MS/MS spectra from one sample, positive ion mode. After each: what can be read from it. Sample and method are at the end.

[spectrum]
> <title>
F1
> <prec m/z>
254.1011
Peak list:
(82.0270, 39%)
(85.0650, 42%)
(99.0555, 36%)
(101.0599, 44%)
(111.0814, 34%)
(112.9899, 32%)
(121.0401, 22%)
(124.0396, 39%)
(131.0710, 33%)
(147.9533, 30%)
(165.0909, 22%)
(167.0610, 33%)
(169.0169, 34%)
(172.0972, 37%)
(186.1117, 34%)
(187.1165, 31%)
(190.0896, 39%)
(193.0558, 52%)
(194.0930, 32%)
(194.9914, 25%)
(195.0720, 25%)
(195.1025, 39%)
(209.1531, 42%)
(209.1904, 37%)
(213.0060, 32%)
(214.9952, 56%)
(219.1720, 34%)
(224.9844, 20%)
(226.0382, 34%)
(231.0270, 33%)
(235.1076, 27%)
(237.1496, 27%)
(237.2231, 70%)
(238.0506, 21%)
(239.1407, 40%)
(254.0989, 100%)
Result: Small ions: 131.0710 C6H11O3+, 124.0396 C6H6NO2+, 111.0814 C7H11O+, 99.0555 C4H7N2O+. RT 98 s.

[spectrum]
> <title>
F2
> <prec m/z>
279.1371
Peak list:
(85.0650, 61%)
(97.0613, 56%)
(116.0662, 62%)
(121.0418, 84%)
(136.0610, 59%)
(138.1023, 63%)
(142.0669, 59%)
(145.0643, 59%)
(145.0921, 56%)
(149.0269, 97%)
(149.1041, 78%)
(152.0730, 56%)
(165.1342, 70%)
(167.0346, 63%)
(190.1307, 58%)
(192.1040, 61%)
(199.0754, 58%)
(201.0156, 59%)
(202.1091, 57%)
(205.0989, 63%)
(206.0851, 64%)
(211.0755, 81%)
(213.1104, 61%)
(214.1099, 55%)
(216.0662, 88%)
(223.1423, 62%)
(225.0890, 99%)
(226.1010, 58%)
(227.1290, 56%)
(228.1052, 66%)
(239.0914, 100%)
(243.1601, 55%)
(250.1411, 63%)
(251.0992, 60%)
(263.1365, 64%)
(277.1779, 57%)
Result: Ion formula probably C19H19O2+. A better scan would help confirm this. Much of the strong signal is not assigned to this ion. RT 179 s.

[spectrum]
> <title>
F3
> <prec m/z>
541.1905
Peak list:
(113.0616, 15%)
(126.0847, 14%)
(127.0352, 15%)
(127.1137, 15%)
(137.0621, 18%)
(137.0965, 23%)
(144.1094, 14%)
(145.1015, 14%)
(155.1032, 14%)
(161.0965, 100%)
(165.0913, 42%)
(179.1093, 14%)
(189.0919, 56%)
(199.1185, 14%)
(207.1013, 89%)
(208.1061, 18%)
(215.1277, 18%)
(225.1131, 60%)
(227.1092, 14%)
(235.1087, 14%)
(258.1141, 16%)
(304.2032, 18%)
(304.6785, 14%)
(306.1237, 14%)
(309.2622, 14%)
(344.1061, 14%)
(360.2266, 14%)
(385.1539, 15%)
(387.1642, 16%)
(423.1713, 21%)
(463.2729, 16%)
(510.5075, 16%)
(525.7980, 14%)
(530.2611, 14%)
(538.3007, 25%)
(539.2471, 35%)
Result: Small ions: 145.1015 C11H13+, 137.0965 C9H13O+. RT 213 s.

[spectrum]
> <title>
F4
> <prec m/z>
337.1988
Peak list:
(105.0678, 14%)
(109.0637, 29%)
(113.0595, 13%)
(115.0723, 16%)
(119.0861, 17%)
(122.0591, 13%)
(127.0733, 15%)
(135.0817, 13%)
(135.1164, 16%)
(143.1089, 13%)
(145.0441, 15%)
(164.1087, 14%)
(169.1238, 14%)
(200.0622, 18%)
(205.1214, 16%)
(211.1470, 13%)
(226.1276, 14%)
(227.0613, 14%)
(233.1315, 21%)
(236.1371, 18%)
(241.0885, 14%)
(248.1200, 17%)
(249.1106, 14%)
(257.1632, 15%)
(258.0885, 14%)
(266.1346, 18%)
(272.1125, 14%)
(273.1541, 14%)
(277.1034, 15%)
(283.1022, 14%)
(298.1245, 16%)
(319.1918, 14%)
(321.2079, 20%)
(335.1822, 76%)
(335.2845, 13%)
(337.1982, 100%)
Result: Small ions: 135.1164 C10H15+, 119.0861 C9H11+. RT 213 s.

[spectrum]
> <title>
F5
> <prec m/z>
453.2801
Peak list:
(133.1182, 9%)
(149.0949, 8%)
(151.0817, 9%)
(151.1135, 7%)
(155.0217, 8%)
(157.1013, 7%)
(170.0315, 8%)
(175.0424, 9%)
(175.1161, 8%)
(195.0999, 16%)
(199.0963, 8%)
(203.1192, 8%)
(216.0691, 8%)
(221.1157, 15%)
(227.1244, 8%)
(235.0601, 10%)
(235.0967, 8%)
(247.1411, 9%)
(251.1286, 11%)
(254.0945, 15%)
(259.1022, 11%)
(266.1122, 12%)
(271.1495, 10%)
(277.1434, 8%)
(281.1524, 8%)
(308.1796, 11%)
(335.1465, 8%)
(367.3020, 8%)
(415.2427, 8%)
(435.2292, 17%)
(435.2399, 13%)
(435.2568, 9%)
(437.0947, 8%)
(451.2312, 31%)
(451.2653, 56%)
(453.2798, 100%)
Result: Small ions: 157.1013 C12H13+. RT 221 s.

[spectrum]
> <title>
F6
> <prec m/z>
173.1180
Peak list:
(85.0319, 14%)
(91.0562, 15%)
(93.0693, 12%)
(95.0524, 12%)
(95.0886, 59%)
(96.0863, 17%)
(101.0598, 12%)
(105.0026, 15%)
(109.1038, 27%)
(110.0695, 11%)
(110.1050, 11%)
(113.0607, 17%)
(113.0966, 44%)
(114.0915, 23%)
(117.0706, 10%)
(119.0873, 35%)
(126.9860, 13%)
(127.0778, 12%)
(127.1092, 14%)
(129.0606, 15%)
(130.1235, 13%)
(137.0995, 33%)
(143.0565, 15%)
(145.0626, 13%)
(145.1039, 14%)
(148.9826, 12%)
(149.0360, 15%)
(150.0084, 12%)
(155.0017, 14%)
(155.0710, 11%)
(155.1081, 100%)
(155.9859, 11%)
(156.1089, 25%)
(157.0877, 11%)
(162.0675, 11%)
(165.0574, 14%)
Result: Composition C9H17O3+; not identified further. Much of the strong signal is not assigned to this ion. RT 225 s.

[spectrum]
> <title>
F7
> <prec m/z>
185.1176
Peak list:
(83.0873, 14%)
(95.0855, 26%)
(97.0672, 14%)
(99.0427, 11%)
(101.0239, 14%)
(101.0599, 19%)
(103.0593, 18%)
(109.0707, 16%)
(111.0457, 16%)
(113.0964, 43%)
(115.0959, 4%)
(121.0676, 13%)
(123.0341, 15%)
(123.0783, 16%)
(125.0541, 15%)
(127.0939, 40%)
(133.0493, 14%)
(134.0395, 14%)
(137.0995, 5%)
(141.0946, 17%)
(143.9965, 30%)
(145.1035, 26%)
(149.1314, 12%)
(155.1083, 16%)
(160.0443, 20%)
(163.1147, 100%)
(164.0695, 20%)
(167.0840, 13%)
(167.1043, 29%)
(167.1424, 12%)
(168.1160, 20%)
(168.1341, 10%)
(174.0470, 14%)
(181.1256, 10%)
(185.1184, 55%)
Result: Ion formula probably C10H17O3+. Much of the strong signal is not assigned to this ion. RT 250 s.

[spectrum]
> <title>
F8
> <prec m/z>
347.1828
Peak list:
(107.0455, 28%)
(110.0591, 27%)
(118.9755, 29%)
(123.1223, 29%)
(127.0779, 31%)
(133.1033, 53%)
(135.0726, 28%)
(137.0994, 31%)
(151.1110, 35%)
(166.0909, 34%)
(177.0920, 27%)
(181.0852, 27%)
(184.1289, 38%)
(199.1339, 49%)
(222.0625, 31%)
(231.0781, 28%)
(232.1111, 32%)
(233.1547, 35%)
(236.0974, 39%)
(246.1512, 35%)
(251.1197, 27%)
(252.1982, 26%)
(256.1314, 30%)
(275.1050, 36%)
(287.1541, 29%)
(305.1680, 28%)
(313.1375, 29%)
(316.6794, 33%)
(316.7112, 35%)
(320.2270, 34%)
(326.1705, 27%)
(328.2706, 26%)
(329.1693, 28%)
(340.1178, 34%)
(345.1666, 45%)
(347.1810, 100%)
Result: Ion formula probably C18H28NaO5+. This ion alone may not settle the call. Much of the strong signal is not assigned to this ion. RT 270 s.

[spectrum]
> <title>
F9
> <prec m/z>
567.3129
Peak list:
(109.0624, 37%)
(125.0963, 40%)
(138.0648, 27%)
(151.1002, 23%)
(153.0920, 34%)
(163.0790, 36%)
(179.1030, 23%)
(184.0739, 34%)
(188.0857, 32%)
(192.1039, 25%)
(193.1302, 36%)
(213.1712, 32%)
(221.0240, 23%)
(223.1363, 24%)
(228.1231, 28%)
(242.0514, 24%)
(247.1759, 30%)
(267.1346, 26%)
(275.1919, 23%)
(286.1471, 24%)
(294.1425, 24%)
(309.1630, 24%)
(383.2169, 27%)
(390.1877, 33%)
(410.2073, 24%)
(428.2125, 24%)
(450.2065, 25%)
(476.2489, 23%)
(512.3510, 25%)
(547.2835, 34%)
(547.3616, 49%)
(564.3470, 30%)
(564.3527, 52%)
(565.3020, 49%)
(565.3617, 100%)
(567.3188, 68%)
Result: Mass differences fit C3H9NO2 to 476.2489. Small ions: 153.0920 C9H13O2+. RT 287 s.

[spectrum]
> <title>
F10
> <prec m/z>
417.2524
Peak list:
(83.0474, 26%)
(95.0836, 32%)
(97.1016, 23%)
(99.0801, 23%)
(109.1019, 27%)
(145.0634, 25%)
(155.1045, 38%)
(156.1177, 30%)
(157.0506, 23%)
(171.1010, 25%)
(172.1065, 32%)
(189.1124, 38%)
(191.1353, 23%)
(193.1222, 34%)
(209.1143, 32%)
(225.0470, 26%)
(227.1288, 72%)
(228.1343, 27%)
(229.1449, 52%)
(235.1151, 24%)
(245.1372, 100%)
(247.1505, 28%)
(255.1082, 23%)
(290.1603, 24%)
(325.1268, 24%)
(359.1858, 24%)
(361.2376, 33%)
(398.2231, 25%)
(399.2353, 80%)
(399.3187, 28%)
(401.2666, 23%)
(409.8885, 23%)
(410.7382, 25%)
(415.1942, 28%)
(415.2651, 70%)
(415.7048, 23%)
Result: Small ions: 109.1019 C8H13+, 97.1016 C7H13+. RT 291 s.

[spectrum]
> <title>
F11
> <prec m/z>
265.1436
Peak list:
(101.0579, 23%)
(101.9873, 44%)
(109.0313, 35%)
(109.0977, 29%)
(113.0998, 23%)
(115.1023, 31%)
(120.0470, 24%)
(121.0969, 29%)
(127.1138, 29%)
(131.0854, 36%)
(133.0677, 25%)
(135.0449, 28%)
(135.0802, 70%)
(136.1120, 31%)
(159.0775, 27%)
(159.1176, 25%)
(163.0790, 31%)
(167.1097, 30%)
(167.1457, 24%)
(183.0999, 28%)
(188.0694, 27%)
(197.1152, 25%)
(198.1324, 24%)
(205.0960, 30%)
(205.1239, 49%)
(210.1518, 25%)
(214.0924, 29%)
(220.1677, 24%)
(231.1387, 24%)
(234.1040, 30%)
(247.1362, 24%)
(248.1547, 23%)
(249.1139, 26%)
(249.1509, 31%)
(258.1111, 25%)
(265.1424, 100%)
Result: Ion C15H21O4+, likely [M+H]+ of C15H20O4; structure open. Much of the strong signal is not assigned to this ion. RT 301 s.

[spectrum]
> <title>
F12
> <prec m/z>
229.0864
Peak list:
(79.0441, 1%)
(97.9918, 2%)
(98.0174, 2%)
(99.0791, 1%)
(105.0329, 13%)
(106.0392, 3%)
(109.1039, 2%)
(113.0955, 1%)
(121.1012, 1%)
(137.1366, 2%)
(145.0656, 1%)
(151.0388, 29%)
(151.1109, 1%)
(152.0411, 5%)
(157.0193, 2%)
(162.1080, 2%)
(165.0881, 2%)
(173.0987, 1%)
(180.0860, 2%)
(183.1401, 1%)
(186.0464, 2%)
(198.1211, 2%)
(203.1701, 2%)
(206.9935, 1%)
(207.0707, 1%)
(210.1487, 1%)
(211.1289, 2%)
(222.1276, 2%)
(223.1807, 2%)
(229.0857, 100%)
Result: [M+H]+ of C14H12O3; a weak lead is oxybenzone, COc1ccc(C(=O)c2ccccc2)c(O)c1 or something close to it. Likely class: Benzene and substituted derivatives. (p = 0.52). RT 339 s.
Peak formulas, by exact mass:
  105.0329 C7H5O+
  145.0656 C10H9O+ loss of C4H4O2
  151.0388 C8H7O3+ loss of C6H6
  229.0857 C14H13O3+ precursor
Chance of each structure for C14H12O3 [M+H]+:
  oxybenzone, COc1ccc(C(=O)c2ccccc2)c(O)c1, p=0.32
  (2-hydroxy-5-methoxyphenyl)-phenylmethanone, COc1ccc(O)c(C(=O)c2ccccc2)c1, p=0.07
  (4-hydroxy-3-methoxyphenyl)-phenylmethanone, COc1cc(C(=O)c2ccccc2)ccc1O, p=0.03
  something else, p=0.58

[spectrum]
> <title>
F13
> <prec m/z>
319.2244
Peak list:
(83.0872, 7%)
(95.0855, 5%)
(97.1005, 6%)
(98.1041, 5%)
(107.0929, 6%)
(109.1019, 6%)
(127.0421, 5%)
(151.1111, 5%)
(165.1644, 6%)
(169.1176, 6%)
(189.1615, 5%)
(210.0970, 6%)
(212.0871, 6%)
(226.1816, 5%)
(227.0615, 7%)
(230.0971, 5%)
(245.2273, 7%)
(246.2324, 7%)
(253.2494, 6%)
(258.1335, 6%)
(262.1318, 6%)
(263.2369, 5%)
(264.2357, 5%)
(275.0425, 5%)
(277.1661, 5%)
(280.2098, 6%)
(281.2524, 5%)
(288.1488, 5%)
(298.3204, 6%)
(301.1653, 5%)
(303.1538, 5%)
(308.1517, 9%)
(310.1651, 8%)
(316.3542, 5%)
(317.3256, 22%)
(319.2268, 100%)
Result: Composition C18H32NaO3+; not identified further. This ion alone may not settle the call. RT 345 s.

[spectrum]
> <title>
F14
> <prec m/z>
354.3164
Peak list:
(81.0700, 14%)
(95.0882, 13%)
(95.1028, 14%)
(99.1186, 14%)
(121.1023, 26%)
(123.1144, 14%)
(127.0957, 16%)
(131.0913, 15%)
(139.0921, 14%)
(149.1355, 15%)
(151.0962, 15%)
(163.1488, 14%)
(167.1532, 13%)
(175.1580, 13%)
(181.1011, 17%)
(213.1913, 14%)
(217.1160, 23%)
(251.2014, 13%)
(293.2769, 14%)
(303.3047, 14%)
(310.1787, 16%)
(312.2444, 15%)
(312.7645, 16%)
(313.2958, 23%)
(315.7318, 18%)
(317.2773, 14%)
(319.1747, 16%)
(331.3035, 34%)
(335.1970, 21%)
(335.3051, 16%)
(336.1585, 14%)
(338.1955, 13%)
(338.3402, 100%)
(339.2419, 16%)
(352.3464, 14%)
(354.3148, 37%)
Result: Small ions: 163.1488 C12H19+, 81.0700 C6H9+. RT 441 s.

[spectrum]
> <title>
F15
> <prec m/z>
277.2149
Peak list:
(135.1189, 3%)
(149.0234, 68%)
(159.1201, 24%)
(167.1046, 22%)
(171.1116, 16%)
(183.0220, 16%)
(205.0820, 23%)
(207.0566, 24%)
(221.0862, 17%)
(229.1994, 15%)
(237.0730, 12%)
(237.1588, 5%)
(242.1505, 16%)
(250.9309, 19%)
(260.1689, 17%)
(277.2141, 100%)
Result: Composition C16H30NaO2+; not identified further. This ion alone may not settle the call. Much of the strong signal is not assigned to this ion. RT 444 s.

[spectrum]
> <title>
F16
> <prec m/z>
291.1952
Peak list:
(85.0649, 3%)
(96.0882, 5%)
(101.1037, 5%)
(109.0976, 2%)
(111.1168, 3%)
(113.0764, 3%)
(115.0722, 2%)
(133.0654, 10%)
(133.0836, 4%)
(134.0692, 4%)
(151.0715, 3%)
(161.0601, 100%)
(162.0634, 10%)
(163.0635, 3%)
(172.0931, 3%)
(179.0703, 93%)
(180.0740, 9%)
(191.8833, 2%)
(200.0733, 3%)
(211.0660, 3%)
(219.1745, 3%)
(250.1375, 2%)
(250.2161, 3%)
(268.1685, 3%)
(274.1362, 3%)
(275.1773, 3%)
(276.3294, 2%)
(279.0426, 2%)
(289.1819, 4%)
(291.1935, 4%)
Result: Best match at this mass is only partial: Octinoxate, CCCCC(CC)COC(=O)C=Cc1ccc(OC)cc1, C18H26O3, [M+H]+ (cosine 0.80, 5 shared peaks). Tentative formulas, best first: C18H27O3+ (49% of fragment height). RT 446 s.

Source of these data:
Species: Homo sapiens
Acquired on: maXis
Study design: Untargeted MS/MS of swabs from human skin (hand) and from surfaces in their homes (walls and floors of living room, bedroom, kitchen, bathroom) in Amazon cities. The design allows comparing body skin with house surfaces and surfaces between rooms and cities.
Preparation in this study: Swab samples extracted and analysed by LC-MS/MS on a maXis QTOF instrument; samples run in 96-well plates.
Sample: material: skin of right hand
Project: Amazon skin and environmental samples
